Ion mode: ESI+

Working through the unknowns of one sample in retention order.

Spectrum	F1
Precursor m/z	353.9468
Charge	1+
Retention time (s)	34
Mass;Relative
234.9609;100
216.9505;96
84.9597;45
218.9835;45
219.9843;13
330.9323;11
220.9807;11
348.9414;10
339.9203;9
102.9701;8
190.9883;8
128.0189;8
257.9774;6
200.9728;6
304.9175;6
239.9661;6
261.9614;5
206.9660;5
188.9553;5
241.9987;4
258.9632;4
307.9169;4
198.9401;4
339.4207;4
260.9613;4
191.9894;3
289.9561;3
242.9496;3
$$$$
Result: Reads as inorganic or metal-containing ion.

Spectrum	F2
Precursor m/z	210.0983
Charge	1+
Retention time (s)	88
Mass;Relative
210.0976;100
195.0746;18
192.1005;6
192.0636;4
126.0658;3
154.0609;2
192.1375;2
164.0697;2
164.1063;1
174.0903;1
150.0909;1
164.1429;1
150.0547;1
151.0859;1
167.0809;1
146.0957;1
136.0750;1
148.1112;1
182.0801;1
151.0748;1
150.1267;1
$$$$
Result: Small ions: 164.1063 C10H14NO+, 154.0609 C6H8N3O2+, 150.0909 C9H12NO+, 126.0658 C5H8N3O+.

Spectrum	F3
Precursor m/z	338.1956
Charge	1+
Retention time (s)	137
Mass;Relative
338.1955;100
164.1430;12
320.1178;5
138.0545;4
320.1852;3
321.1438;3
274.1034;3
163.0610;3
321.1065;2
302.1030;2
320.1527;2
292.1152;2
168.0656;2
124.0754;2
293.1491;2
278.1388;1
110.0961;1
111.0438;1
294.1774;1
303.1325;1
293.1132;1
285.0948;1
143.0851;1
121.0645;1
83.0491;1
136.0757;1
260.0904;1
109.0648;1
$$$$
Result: Small ions: 168.0656 C8H10NO3+, 164.1430 C11H18N+, 143.0851 C11H11+, 138.0545 C7H8NO2+, 136.0757 C8H10NO+, 124.0754 C7H10NO+, 121.0645 C8H9O+, 111.0438 C6H7O2+, 110.0961 C7H12N+, 109.0648 C7H9O+, 83.0491 C5H7O+.

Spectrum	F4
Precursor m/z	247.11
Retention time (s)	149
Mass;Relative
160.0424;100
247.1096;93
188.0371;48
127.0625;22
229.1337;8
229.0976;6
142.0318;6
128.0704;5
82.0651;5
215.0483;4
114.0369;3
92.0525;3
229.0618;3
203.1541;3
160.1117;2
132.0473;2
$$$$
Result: Small ions: 128.0704 C6H10NO2+.

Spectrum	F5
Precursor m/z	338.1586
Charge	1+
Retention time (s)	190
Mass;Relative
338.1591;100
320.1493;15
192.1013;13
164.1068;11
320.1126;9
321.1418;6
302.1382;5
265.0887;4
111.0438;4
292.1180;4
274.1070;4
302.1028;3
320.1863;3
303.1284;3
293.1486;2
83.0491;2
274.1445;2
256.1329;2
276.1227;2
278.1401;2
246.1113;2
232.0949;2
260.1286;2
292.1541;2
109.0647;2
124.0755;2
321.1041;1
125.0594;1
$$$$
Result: Small ions: 164.1068 C10H14NO+, 125.0594 C7H9O2+, 124.0755 C7H10NO+, 111.0438 C6H7O2+, 109.0647 C7H9O+, 83.0491 C5H7O+.

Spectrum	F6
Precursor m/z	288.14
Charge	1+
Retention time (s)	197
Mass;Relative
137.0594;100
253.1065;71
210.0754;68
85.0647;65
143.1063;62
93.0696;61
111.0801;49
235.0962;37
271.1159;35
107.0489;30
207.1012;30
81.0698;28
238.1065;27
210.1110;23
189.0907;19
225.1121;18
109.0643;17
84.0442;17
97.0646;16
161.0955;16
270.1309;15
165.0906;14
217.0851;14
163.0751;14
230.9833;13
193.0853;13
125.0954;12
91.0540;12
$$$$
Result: Small ions: 143.1063 C8H15O2+, 125.0954 C8H13O+, 111.0801 C7H11O+, 109.0643 C7H9O+, 107.0489 C7H7O+, 97.0646 C6H9O+, 93.0696 C7H9+, 91.0540 C7H7+, 85.0647 C5H9O+, 84.0442 C4H6NO+, 81.0698 C6H9+. Commonly read as 84.0442 (glutamate or glutamine fragment), though other structures fit.

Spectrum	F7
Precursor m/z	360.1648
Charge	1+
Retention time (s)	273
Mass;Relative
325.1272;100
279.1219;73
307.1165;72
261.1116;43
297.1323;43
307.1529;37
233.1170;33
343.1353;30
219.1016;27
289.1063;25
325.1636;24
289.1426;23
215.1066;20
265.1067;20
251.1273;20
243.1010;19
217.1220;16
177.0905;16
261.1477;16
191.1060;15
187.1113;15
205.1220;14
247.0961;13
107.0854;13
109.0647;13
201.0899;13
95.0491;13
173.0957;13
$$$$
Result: Small ions: 109.0647 C7H9O+, 107.0854 C8H11+, 95.0491 C6H7O+.

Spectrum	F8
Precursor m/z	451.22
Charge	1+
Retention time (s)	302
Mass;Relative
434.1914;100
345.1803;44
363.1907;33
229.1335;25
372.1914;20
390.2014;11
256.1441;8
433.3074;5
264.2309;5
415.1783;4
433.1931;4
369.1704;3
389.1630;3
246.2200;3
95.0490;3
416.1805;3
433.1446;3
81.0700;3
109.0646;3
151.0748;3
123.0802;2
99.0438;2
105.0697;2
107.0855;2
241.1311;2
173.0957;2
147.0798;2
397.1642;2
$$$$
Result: No annotation.

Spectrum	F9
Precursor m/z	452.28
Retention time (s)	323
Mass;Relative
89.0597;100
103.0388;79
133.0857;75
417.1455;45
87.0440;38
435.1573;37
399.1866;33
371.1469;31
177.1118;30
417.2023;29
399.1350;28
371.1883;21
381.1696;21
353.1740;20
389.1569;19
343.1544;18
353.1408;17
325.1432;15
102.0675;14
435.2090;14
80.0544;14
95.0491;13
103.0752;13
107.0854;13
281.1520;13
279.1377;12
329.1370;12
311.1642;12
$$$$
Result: Small ions: 133.0857 C6H13O3+, 107.0854 C8H11+, 103.0752 C5H11O2+, 103.0388 C4H7O3+, 95.0491 C6H7O+, 89.0597 C4H9O2+, 87.0440 C4H7O2+. Commonly read as 133.0857 (polyethylene glycol unit), 89.0597 (polyethylene glycol unit), though other structures fit.

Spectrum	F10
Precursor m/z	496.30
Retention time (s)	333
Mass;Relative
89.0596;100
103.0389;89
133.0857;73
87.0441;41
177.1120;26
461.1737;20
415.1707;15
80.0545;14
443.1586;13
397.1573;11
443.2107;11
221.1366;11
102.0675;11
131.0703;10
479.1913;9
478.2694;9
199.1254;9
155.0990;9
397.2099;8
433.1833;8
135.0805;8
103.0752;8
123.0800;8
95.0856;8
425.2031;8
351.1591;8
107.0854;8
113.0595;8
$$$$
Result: Small ions: 135.0805 C9H11O+, 133.0857 C6H13O3+, 131.0703 C6H11O3+, 123.0800 C8H11O+, 113.0595 C6H9O2+, 107.0854 C8H11+, 103.0752 C5H11O2+, 103.0389 C4H7O3+, 95.0856 C7H11+, 89.0596 C4H9O2+, 87.0441 C4H7O2+. Commonly read as 133.0857 (polyethylene glycol unit), 89.0596 (polyethylene glycol unit), though other structures fit.

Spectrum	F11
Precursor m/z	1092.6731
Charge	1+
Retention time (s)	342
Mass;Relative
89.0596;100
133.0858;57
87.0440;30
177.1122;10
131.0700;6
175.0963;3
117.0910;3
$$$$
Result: Small ions: 133.0858 C6H13O3+, 131.0700 C6H11O3+, 89.0596 C4H9O2+, 87.0440 C4H7O2+. Commonly read as 133.0858 (polyethylene glycol unit), 89.0596 (polyethylene glycol unit), though other structures fit.

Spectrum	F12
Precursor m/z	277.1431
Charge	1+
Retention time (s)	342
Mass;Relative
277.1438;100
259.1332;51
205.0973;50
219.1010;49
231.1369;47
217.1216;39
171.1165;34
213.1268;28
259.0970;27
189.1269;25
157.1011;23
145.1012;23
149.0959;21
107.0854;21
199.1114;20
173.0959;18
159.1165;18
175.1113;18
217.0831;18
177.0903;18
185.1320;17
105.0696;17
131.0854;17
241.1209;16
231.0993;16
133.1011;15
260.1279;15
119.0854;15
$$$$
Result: Small ions: 171.1165 C13H15+, 159.1165 C12H15+, 157.1011 C12H13+, 149.0959 C10H13O+, 145.1012 C11H13+, 133.1011 C10H13+, 131.0854 C10H11+, 119.0854 C9H11+, 107.0854 C8H11+, 105.0696 C8H9+.

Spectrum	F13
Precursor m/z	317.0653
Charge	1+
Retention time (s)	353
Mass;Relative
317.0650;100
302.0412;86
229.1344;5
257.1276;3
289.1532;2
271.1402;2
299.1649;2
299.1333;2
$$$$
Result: Not annotated.

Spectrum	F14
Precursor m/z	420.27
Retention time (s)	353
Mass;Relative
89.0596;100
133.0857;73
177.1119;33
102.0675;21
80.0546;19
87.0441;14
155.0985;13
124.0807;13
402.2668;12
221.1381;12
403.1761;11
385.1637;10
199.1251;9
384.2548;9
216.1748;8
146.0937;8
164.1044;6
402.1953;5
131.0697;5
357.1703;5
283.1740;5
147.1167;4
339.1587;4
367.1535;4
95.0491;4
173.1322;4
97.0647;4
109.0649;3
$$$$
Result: Small ions: 133.0857 C6H13O3+, 89.0596 C4H9O2+, 87.0441 C4H7O2+. Commonly read as 133.0857 (polyethylene glycol unit), 89.0596 (polyethylene glycol unit), though other structures fit.

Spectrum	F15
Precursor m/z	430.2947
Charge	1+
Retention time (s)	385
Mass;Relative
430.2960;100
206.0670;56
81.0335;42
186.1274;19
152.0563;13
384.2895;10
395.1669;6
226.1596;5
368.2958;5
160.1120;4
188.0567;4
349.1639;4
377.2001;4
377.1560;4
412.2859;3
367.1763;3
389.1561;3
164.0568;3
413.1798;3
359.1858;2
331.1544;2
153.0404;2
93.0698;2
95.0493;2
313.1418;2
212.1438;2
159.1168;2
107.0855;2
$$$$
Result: Small ions: 160.1120 C11H14N+, 81.0335 C5H5O+.
